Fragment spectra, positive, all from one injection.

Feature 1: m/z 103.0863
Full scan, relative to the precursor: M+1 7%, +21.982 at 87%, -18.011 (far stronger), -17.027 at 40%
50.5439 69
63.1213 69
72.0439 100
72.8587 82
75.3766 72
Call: Best ion formula, uncertain: C4H11N2O+. A better scan would help confirm this. Some main peaks are unassigned, so the spectrum may be mixed. RT 19.6 min. CE 50.

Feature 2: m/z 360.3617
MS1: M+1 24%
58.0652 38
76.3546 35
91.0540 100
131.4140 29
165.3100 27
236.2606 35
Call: [M]+ of C25H46N; probably Cetalkonium, CCCCCCCCCCCCCCCC[N+](C)(C)Cc1ccccc1 or a near isomer. RT 19.6 min. CE 50.
Structure candidates, most likely first: Cetalkonium, CCCCCCCCCCCCCCCC[N+](C)(C)Cc1ccccc1 as [M]+: 0.76; N-benzyloctadecan-1-amine, CCCCCCCCCCCCCCCCCCNCc1ccccc1 as [M+H]+: 0.03; none of these: 0.21
Peaks: 91.0540 C7H7+; 58.0652 C3H8N+

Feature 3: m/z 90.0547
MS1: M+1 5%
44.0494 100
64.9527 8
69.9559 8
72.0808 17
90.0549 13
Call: Likely formula C3H7NO2 ([M+H]+, ion C3H8NO2+). RT 19.7 min. CE 50.
Structure candidates for C3H7NO2 [M+H]+, most likely first: Sarcosine, CNCC(=O)O: 0.34; none of these: 0.66
Peaks: 90.0549 precursor; 44.0494 C2H6N+

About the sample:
Mass spectrometer: Thermo Orbitrap Exploris 240
Sample: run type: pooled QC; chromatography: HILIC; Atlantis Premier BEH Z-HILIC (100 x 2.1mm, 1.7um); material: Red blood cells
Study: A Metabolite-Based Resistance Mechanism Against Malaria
